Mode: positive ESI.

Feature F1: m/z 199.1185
minor, below 25%	100.076 [C5H10NO+], 79.055 [C6H7+], 176.013, 81.058, 72.045 [C3H6NO+], 55.055 [C4H7+], 68.050 [C4H6N+], 70.066 [C4H8N+], 70.029 [C3H4NO+], 56.965, 83.086 [C6H11+], 175.984, 69.070 [C5H9+], 67.055 [C5H7+], 93.037, 84.960, 111.969, 95.049 [C6H7O+], 93.070, 72.938, 70.942, 157.974, 54.034, 199.119 [C8H15N4O2+ (precursor)], 97.065, 107.086, 94.066
major, above 25% of base peak	139.086 [C7H11N2O+], 96.081 [C6H10N+], 125.003, 74.097 [C4H12N+], 97.008, 113.071 [C5H9N2O+], 106.992, 78.998, 158.003
ID: Ion C8H15N4O2+, likely [M+H]+ of C8H14N4O2; structure open. Retention 286 s.

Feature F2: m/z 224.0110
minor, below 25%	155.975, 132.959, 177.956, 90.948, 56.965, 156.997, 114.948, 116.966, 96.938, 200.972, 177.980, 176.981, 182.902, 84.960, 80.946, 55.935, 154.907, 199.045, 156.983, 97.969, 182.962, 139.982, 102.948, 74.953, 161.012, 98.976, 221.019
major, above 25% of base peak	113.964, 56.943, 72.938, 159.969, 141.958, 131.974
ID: Likely inorganic or metal-containing ion. Retention 287 s.

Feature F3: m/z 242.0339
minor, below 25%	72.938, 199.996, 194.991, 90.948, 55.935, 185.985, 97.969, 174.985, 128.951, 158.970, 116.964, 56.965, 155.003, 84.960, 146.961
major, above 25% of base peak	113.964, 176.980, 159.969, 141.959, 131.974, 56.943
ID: Likely inorganic or metal-containing ion. Retention 288 s.

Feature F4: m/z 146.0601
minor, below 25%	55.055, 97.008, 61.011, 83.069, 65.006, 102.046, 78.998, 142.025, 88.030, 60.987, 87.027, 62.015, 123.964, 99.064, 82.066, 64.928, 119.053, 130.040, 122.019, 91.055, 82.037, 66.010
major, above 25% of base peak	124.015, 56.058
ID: Best ion formula, uncertain: C9H8NO+. This scan alone may not settle the call. Some main peaks are unassigned, so the spectrum may be mixed. Retention 288 s.

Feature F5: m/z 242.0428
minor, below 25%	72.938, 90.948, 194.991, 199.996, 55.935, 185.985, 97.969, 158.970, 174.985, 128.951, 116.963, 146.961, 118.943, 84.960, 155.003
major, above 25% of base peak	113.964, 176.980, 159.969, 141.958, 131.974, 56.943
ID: Likely inorganic or metal-containing ion. Retention 288 s.

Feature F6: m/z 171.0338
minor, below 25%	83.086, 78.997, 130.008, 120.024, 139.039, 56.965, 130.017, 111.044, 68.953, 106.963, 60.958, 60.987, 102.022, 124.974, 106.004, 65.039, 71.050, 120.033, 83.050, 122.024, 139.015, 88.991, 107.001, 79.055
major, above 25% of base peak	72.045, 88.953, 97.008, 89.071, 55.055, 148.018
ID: Small ions: 111.044 C6H7O2+, 55.055 C4H7+. Retention 289 s.

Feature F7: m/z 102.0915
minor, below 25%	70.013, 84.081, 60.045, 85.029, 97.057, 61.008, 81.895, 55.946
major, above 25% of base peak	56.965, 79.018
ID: Best ion formula, uncertain: C5H12NO+. This scan alone may not settle the call. Some main peaks are unassigned, so the spectrum may be mixed. Retention 289 s.

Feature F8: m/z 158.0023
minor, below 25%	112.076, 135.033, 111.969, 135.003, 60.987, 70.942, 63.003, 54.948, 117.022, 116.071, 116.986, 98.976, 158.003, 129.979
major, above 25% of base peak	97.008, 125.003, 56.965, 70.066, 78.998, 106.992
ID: Unassigned. Retention 289 s.

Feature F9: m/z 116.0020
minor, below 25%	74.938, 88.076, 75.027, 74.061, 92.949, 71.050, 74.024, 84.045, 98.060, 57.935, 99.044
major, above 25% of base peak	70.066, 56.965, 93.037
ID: No confident match or formula. Retention 290 s.

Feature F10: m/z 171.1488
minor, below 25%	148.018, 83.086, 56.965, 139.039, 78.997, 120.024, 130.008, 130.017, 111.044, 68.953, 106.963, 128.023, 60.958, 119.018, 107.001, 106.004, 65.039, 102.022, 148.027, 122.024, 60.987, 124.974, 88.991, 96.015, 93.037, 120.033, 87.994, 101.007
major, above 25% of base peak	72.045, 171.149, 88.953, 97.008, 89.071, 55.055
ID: [M+H]+ of C9H18N2O; a weak lead is 3-Cyclohexyl-1,1-dimethylurea, CN(C)C(=O)NC1CCCCC1 or something close to it. Retention 290 s.

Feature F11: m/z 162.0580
minor, below 25%	162.059 [C6H12NO2S+ (precursor)], 78.998, 102.971, 56.965, 60.987, 139.034, 143.997, 100.076 [C5H10NO+], 144.138, 102.013, 58.066 [C3H8N+], 120.981, 162.055, 69.070, 99.004
major, above 25% of base peak	84.960, 81.001 [CH5O2S+], 97.008, 120.024, 62.991 [CH3OS+], 55.055 [C4H7+], 82.066 [C5H8N+]
ID: Ion C6H12NO2S+, likely [M+H]+ of C6H11NO2S; structure open. Likely class: Sulfonyls. Retention 291 s.
Chance of each structure for C6H11NO2S [M+H]+: 12% 5-methylsulfonylpentanenitrile, CS(=O)(=O)CCCCC#N | 88% none of these

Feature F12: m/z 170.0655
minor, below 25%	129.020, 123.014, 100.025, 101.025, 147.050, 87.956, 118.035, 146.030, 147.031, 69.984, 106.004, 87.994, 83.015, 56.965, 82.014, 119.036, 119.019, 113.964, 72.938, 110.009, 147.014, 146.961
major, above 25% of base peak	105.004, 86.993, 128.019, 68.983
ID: Probably not a sample metabolite as such: magnesium adduct ion, MgC6H12NO3+. Retention 291 s.

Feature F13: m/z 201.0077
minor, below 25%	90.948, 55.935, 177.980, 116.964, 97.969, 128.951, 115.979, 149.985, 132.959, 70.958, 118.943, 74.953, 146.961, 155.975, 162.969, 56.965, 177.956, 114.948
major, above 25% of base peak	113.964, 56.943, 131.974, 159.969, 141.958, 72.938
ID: Likely inorganic or metal-containing ion. Retention 292 s.

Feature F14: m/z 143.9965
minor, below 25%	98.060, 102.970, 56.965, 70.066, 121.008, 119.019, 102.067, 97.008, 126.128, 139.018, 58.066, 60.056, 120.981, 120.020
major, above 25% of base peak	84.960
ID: Likely inorganic or metal-containing ion. Retention 292 s.

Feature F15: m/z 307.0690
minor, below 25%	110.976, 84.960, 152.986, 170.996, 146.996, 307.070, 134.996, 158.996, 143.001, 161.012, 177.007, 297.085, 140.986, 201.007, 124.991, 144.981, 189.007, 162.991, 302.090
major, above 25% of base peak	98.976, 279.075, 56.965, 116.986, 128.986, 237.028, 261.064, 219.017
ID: Probably not a sample metabolite as such: calcium adduct ion, CaC10H19O8+. Retention 293 s.

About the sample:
Source: Arabidopsis thaliana
Acquired on: Q Exactive
Study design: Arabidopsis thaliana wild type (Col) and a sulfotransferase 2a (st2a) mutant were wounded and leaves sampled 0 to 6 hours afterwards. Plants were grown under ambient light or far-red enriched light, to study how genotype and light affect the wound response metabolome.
Genotype: wild type (Col)
Method: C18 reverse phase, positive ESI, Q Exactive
Material: leaves
Extract: methanol-water (1:1)
Treatment: wounding
Time: 6 h after wounding
Setting: ambient light
Project: Athaliana WT mutant 0-6h positive mode
